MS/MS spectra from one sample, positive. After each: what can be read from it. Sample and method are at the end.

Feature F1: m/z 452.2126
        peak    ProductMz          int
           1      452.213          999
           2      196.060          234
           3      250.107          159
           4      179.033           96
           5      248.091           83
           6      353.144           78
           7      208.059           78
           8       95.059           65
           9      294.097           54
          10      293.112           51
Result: Probably not a sample metabolite as such: calcium adduct ion, CaC16H39NO9Na+. (p = 0.53). Elutes at 112 s.

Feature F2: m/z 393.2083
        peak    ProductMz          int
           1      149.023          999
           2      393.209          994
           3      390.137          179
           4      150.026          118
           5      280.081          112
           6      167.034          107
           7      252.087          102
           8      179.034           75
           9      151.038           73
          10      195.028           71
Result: Formula candidates: C16H34NaO9+, score 0.11. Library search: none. Elutes at 117 s.

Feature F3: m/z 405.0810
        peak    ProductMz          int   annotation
           1      373.054          999 C18H13O9+ (loss of CH4O)
           2      225.039          972 C10H9O6+ (loss of C9H8O4)
           3      317.065          598 C16H13O7+ (loss of C3H4O3)
           4      275.103          551
           5      355.043          538 C18H11O8+ (loss of CH6O2)
           6      327.048          342 C17H11O7+ (loss of C2H6O3)
           7      193.013          293    C9H5O5+
           8      299.054          264 C16H11O6+ (loss of C3H6O4)
           9      137.023          260    C7H5O3+
          10      215.070          219 C13H11O3+ (loss of C6H6O7)
Result: Ion C19H17O10+, likely [M+H]+ of C19H16O10; structure open. (p = 0.86). Elutes at 138 s.

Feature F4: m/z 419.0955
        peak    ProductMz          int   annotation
           1      417.079          999
           2      211.059          410  C10H11O5+
           3      151.039          377    C8H7O3+
           4      179.034          375    C9H7O4+
           5      283.060          369 C16H11O5+ (loss of C4H8O5)
           6      373.091          348 C19H17O8+ (loss of CH2O2)
           7      343.081          311
           8      357.060          296 C18H13O8+ (loss of C2H6O2)
           9      375.107          281 C19H19O8+ (loss of CO2)
          10      419.093          267 C20H19O10+ precursor
Result: Composition C20H19O10+; not identified further. (p = 1.00). Elutes at 179 s.

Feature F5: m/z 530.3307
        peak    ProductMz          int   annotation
           1      368.279          999 C21H38NO4+ (loss of C6H10O5)
           2      100.039          241   C4H6NO2+
           3      369.282          232
           4      126.018          180   C5H4NO3+
           5      112.039          148   C5H6NO2+
           6      350.268          145 C21H36NO3+ (loss of C6H12O6)
           7      114.054           73   C5H8NO2+
           8      144.028           44   C5H6NO4+
           9      140.071           39
          10      138.055           35
Result: Ion C27H48NO9+, likely [M+H]+ of C27H47NO9; structure open. (p = 0.88). Elutes at 357 s.
Structure candidates for C27H47NO9 [M+H]+, most likely first: CC(CCCCCCCCCCCCOC1OC(CO)C(O)C(O)C1O)C(O)=C1C(=O)C(C)N(C)C1=O (in silico), p=14% | not listed, p=86%

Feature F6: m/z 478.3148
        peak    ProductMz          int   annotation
           1      478.315          999 C27H44NO6+ precursor
           2      238.071          179 C11H12NO5+
           3      179.034          124    C9H7O4+
           4      153.054           92    C8H9O3+
           5      196.059           87  C9H10NO4+
           6      181.049           59    C9H9O4+
           7      208.060           48 C10H10NO4+
           8      475.268           43
           9      194.044           40   C9H8NO4+
          10      151.038           29    C8H7O3+
Result: Tentative composition C27H44NO6+. (p = 0.76). Elutes at 364 s.

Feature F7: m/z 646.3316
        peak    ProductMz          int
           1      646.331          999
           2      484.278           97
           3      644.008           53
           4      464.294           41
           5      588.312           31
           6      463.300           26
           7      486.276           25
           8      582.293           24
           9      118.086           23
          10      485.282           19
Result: Mass differences fit C6H10O5 to 484.278. Small ions: 118.086 C5H12NO2+. No formula scored well. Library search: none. Elutes at 385 s.

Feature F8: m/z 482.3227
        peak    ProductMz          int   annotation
           1      313.273          999 C19H37O3+ (loss of C4H12NO4P)
           2      482.322          461 C23H49NO7P+ precursor
           3      170.057          398 C4H13NO4P+
           4      464.311          216 C23H47NO6P+ (loss of H2O)
           5      314.276          207
           6      158.963           98
           7      465.315           85
           8      480.412           62
           9      244.095           37
          10       95.086           33
Result: Tentatively the lipid LPE 18:0 (C23H48NO7P, [M+H]+). (p = 0.63). Elutes at 413 s.

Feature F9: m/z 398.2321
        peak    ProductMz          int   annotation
           1      398.231          999 C24H32NO4+ precursor
           2      149.023          503    C8H5O3+
           3      128.070          219  C6H10NO2+
           4      396.311          185
           5      266.080          125
           6      378.299          112
           7      120.987           94
           8      140.070           86  C7H10NO2+
           9      240.101           71 C15H14NO2+ (loss of C9H18O2)
          10      154.050           71   C7H8NO3+
Result: Likely Diethylamino hydroxybenzoyl hexyl benzoate, CCCCCCOC(=O)c1ccccc1C(=O)c1ccc(N(CC)CC)cc1O or a close isomer (C24H31NO4, [M+H]+). Class: Benzene and substituted derivatives. (p = 0.90). Elutes at 497 s.
Structure candidates for C24H31NO4 [M+H]+, most likely first: Diethylamino hydroxybenzoyl hexyl benzoate, CCCCCCOC(=O)c1ccccc1C(=O)c1ccc(N(CC)CC)cc1O, p=31% | not listed, p=69%

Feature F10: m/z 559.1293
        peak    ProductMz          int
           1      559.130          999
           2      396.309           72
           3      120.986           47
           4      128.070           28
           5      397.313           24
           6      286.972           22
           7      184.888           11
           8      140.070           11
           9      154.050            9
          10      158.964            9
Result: Small ions: 154.050 C7H8NO3+, 140.070 C7H10NO2+, 128.070 C6H10NO2+. No formula scored well. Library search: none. Elutes at 540 s.

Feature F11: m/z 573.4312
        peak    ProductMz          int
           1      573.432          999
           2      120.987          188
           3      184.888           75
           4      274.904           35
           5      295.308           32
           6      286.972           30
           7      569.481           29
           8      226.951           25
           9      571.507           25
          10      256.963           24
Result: No formula scored well. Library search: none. Elutes at 578 s.

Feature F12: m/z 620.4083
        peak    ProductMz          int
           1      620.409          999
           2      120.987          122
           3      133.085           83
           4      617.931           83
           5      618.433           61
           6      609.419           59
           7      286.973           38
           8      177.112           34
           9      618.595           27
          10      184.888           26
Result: Small ions: 133.085 C6H13O3+. Commonly read as 133.085 (polyethylene glycol unit), though other structures fit. No formula scored well. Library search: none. Elutes at 609 s.

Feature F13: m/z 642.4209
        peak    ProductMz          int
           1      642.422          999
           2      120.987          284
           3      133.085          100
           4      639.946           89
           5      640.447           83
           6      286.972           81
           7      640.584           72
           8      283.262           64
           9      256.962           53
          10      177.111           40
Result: Small ions: 133.085 C6H13O3+. Commonly read as 133.085 (polyethylene glycol unit), though other structures fit. No formula scored well. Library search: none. Elutes at 610 s.

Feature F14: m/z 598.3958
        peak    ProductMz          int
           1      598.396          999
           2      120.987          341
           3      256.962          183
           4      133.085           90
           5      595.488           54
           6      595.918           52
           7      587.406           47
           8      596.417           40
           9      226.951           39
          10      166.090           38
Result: Small ions: 133.085 C6H13O3+. Commonly read as 133.085 (polyethylene glycol unit), though other structures fit. No formula scored well. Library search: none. Elutes at 611 s.

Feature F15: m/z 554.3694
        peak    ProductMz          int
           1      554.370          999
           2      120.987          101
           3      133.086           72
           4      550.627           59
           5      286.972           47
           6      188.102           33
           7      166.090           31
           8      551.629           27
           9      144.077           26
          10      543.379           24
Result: Small ions: 133.086 C6H13O3+. Commonly read as 133.086 (polyethylene glycol unit), though other structures fit. No formula scored well. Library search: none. Elutes at 613 s.

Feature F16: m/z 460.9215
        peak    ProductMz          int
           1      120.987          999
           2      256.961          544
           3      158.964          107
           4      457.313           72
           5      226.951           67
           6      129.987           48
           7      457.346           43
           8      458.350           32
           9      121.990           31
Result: Reads as inorganic or metal-containing ion. (p = 0.80). Elutes at 644 s.

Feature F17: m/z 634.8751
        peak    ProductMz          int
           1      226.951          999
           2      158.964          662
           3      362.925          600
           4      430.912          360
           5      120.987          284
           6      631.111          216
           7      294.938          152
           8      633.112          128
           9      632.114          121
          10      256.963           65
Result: Reads as inorganic or metal-containing ion. (p = 0.80). Elutes at 671 s.

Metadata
Source given for the study: culture-fungus
Mass spectrometer: maXis
Preparation in this study: Rice solid-medium fermentation, methanol extraction, vacuum liquid chromatography with hexane-dichloromethane-methanol gradient; LC-MS on maXis QTOF.
Material: fungal culture extract on rice medium
Medium: rice
Method: maXis QTOF LC-MS
Data set: Deep Sea Marine Fungus VLC Fractions
Accession: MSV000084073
